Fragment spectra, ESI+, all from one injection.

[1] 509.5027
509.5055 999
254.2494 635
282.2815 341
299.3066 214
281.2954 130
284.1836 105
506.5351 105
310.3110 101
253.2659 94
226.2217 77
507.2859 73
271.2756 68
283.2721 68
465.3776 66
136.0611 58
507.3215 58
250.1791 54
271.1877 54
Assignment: Composition C32H65N2O2+; not identified further. This scan alone may not settle the call. Retention time: 9.0 min.

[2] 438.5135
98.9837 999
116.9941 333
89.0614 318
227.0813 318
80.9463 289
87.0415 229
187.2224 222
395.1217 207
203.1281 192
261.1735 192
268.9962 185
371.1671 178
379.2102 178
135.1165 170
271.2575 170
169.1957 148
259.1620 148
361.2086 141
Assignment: By mass alone: 169.1957 C12H25+, 135.1165 C10H15+. Retention time: 9.1 min.

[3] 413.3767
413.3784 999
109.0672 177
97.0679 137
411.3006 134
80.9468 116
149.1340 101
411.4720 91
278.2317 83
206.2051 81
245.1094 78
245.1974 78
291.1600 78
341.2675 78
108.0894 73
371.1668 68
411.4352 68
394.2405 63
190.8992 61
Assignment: Best ion formula, uncertain: C29H49O+. Retention time: 9.2 min.

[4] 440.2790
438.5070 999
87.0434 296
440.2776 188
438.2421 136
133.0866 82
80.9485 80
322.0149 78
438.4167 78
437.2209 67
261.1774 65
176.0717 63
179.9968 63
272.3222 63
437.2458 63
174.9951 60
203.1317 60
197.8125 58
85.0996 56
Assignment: By mass alone: 87.0434 C4H7O2+. Retention time: 9.9 min.

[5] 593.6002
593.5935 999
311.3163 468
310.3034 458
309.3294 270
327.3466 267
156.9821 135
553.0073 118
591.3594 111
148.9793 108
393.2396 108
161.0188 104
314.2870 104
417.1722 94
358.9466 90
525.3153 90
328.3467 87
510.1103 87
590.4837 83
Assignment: Best ion formula, uncertain: C38H77N2O2+. This scan alone may not settle the call. Retention time: 10.1 min.

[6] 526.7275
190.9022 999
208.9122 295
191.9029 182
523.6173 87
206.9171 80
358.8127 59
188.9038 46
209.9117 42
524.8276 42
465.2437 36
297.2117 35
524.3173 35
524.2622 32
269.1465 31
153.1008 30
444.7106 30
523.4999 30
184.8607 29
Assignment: Reads as inorganic or metal-containing ion. Retention time: 10.3 min.

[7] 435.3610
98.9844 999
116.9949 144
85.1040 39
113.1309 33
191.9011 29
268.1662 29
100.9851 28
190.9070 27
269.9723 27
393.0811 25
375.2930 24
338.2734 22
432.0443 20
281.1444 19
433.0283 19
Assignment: Tentatively Tris(2-ethylhexyl)phosphate, CCCCC(CC)COP(=O)(OCC(CC)CCCC)OCC(CC)CCCC (C24H51O4P, [M+H]+). Class: Organic phosphoric acids and derivatives. Retention time: 10.3 min.
Peak formulas, by exact mass: 98.9844 H4O4P+
Chance of each structure for C24H51O4P [M+H]+: 0.66 Tris(2-ethylhexyl)phosphate, CCCCC(CC)COP(=O)(OCC(CC)CCCC)OCC(CC)CCCC; 0.05 dodecyl dihexyl phosphate, CCCCCCCCCCCCOP(=O)(OCCCCCC)OCCCCCC; 0.29 something else

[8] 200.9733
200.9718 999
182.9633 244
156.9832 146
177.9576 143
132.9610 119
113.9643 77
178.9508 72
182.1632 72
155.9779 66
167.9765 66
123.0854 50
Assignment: Mass differences fit H2O to 182.9633, CO2 to 156.9832. Retention time: 10.3 min.

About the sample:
Sample origin: Homo sapiens
Instrument: maXis
Study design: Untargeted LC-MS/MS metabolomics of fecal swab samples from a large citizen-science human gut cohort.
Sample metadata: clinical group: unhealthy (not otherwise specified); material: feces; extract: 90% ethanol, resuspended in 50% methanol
Dataset: AmericanGut3K dataset
MassIVE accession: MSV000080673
